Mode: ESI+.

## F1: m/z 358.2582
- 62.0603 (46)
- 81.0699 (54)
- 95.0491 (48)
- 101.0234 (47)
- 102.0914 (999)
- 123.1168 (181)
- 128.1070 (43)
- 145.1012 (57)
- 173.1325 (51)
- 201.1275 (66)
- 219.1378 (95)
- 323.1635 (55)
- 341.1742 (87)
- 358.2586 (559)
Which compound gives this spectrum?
Tentative composition C19H36NO5+. A better scan would help confirm this. Confidence 0.77. RT 3.9 min.
Peak formulas, by exact mass: 62.0603 C2H8NO+; 81.0699 C6H9+; 95.0491 C6H7O+; 101.0234 C4H5O3+; 102.0914 C5H12NO+; 123.1168 C9H15+; 128.1070 C7H14NO+; 145.1012 C11H13+; 173.1325 C13H17+; 358.2586 precursor

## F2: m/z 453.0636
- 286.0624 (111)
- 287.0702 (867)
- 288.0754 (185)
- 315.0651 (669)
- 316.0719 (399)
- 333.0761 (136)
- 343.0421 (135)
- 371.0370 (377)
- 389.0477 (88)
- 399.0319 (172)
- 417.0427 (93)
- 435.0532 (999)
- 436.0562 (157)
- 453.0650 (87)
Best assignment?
C23H17O8S+; most likely C23H16O8S as [M+H]+. No structure assigned. Confidence 0.78. RT 3.9 min.
Peak formulas, by exact mass: 286.0624 C19H10O3+•; 287.0702 C19H11O3+; 315.0651 C20H11O4+; 333.0761 C20H13O5+; 343.0421 C21H11O3S+; 389.0477 C22H13O5S+ (CH2O2 + H2O lost); 417.0427 C23H13O6S+ (2 H2O lost); 435.0532 C23H15O7S+ (H2O lost); 453.0650 precursor

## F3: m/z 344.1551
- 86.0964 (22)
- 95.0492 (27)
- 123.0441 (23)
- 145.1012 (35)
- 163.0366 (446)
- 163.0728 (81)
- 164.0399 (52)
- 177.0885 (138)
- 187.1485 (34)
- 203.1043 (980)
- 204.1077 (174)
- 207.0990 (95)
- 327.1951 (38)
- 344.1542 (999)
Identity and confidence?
Tentative composition C18H24NaO5+. What was isolated is the M+1 isotope of that ion. Confidence 0.73. RT 3.9 min.

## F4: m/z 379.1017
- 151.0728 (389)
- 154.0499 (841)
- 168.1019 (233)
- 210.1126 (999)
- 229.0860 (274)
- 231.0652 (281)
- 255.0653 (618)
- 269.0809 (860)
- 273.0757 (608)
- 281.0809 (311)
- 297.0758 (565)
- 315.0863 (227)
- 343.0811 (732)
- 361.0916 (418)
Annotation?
C18H19O9+; most likely C18H18O9 as [M+H]+. No structure assigned. Confidence 0.96. RT 3.9 min.
Candidates for C18H18O9 [M+H]+, with the chance of each: Alternatain C, COc1cc(O)c2c(c1)C1=CC3OC(O)(C(=O)O)CC3(O)CC1(C)OC2=O, p=0.38; something else, p=0.62
Peak formulas, by exact mass: 229.0860 C14H13O3+; 231.0652 C13H11O4+; 255.0653 C15H11O4+; 269.0809 C16H13O4+; 273.0757 C15H13O5+; 281.0809 C17H13O4+ (CH6O5 lost); 297.0758 C17H13O5+ (CH6O4 lost); 315.0863 C17H15O6+ (CH2O2 + H2O lost); 343.0811 C18H15O7+ (2 H2O lost); 361.0916 C18H17O8+ (H2O lost)

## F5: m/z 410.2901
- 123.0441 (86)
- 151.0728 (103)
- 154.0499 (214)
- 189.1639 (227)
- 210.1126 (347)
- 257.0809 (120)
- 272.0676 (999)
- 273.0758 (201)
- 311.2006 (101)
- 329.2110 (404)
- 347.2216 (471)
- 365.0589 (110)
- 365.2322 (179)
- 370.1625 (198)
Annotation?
Ion formula C23H40NO5+; adduct and structure open. Class: Prenol lipids. Confidence 0.97. RT 3.9 min.
Peak formulas, by exact mass: 123.0441 C7H7O2+; 154.0499 C7H8NO3+; 189.1639 C14H21+; 210.1126 C11H16NO3+; 311.2006 C21H27O2+ (C2H13NO3 lost); 329.2110 C21H29O3+ (C2H11NO2 lost); 347.2216 C21H31O4+ (C2H9NO lost); 365.2322 C21H33O5+ (C2H7N lost)

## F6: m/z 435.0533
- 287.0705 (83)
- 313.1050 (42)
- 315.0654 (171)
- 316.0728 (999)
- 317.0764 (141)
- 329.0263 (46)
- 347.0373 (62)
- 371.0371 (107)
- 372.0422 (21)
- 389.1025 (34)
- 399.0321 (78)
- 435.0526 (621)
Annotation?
Tentative composition C23H15O7S+. This ion alone may not settle the call. Confidence 0.76. RT 3.9 min.
Peak formulas, by exact mass: 287.0705 C19H11O3+; 315.0654 C20H11O4+; 316.0728 C20H12O4+•; 347.0373 C20H11O4S+ (C3H4O3 lost); 435.0526 precursor

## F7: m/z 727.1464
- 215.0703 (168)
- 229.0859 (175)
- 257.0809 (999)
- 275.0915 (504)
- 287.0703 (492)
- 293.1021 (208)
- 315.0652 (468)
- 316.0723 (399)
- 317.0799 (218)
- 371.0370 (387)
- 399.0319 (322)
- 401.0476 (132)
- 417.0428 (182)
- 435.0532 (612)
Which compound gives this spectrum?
Formula candidates: C29H31N2O20+ (95% of fragment height). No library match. RT 3.9 min.

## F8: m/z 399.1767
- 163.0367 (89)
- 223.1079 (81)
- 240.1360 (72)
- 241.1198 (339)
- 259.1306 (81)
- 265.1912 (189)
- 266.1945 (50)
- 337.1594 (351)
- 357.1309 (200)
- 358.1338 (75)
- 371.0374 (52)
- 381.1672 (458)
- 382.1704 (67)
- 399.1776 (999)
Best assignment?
Mass differences fit H2O to 381.1672, C3H6 to 357.1309. No formula scored well. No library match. RT 3.9 min.

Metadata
Organism: Alternaria
Acquired on: Q Exactive
Time: 3 weeks
Method: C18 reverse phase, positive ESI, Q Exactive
Material: fungal culture extract
Extract: ethyl acetate
Dataset: Chemical and Genetic Fungal Diversity
